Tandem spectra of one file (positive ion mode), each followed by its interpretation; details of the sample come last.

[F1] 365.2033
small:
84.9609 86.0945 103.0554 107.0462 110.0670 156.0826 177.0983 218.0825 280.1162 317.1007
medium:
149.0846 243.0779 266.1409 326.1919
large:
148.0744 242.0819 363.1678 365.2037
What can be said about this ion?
Ion C17H30N2NaO5+, likely [M+Na]+ of C17H30N2O5; structure open. This ion alone may not settle the call. RT 209 s.

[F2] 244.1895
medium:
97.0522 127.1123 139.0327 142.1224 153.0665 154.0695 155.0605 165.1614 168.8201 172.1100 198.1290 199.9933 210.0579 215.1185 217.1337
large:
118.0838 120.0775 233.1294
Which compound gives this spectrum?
Ion formula C13H26NO3+; adduct and structure open. A better scan would help confirm this. RT 209 s.

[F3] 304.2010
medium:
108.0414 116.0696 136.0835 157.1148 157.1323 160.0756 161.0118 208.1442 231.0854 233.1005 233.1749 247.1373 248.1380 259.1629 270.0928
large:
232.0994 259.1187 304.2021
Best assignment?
Precursor loses C4H8 to 248.1380. Ion formula probably C17H26N3O2+. A better scan would help confirm this. RT 210 s.

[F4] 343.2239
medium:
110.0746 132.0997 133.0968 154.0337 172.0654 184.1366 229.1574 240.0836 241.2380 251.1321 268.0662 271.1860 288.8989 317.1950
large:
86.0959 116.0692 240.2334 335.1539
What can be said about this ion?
Ion formula probably C17H31N2O5+. A better scan would help confirm this. RT 211 s.

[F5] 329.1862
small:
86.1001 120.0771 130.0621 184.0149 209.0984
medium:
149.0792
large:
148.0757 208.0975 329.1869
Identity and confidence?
Ion formula probably C19H25N2O3+. RT 211 s.

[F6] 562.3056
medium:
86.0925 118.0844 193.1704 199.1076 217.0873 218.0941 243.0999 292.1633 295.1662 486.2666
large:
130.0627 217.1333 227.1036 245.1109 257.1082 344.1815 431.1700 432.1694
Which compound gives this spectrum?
Small ions: 118.0844 C5H12NO2+. RT 211 s.

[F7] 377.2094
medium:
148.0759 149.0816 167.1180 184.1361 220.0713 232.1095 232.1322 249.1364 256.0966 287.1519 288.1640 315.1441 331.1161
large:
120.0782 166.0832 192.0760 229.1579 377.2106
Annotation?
Small ions: 167.1180 C9H15N2O+. RT 216 s.

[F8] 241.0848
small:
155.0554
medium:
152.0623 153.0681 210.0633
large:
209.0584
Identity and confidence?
Precursor loses CH4O to 209.0584. Ion C15H13O3+, likely [M+H]+ of C15H12O3; structure open. A better scan would help confirm this. RT 217 s.
Candidates for C15H12O3 [M+H]+, with the chance of each: Methyl 2-benzoylbenzoate, COC(=O)c1ccccc1C(=O)c1ccccc1 (0.31); methyl 2H-benzo[f]isochromene-7-carboxylate, COC(=O)c1cccc2c3c(ccc12)=COCC=3 (0.07); other (0.62)

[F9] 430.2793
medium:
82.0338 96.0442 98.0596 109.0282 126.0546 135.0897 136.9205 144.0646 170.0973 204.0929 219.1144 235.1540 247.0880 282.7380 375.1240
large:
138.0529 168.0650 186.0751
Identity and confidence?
Fragment formulas: 186.0751 C8H12NO4+, 168.0650 C8H10NO3+, 144.0646 C6H10NO3+, 138.0529 C7H8NO2+, 126.0546 C6H8NO2+, 109.0282 C6H5O2+. Ion formula probably C22H40NO7+. RT 221 s.

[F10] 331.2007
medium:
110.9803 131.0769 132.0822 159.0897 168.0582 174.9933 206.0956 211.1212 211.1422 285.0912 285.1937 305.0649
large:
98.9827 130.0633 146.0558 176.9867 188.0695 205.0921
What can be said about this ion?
Precursor loses CH2O2 to 285.1937. Assigned ions: 188.0695 C11H10NO2+, 159.0897 C10H11N2+, 130.0633 C9H8N+. Ion C19H27N2O3+, likely [M+H]+ of C19H26N2O3; structure open. Some main peaks are unassigned, so the spectrum may be mixed. RT 223 s.

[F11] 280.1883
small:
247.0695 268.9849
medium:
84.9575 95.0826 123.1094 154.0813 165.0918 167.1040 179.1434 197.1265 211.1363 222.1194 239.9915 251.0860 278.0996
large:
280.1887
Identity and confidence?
Ion formula C14H27NNaO3+; adduct and structure open. This ion alone may not settle the call. RT 224 s.

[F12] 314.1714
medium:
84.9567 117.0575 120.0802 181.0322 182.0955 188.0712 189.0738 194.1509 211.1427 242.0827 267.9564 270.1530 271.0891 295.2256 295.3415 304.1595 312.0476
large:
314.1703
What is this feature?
Ion formula C17H25NNaO3+; adduct and structure open. This ion alone may not settle the call. RT 228 s.

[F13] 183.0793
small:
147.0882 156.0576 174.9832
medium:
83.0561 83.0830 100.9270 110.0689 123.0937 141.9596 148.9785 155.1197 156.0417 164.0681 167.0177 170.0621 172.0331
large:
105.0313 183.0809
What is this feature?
Precursor loses C6H6 to 105.0313. [M+H]+ of C13H10O; a weak lead is Benzophenone, O=C(c1ccccc1)c1ccccc1 or something close to it. A better scan would help confirm this. RT 228 s.
Candidates for C13H10O [M+H]+, with the chance of each: Benzophenone, O=C(c1ccccc1)c1ccccc1 (0.35); Atractylodin, CC=CC#CC#CC=Cc1ccco1 (0.11); other (0.54)

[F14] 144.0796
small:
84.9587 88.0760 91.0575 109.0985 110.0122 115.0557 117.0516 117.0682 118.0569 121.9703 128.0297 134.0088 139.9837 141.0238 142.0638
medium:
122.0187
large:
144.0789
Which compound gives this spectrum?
Precursor loses HCN to 117.0682. Ion formula C10H10N+; adduct and structure open. A better scan would help confirm this. RT 244 s.

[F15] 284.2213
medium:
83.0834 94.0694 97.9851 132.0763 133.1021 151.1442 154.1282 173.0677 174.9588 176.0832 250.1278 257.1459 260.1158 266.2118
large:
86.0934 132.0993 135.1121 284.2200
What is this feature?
Assigned ions: 266.2118 C16H28NO2+, 132.0993 C6H14NO2+, 83.0834 C6H11+. Ion C16H30NO3+, likely [M+H]+ of C16H29NO3; structure open. RT 244 s.

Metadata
Sample origin: Escherichia coli
Instrument: maXis 4G
Study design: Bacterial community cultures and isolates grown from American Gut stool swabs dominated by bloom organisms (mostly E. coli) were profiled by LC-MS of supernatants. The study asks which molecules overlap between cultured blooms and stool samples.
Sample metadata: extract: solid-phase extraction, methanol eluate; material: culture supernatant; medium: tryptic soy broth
Dataset: AMG Bloom Attack
Keywords: bacteria, cultures, bloom
MassIVE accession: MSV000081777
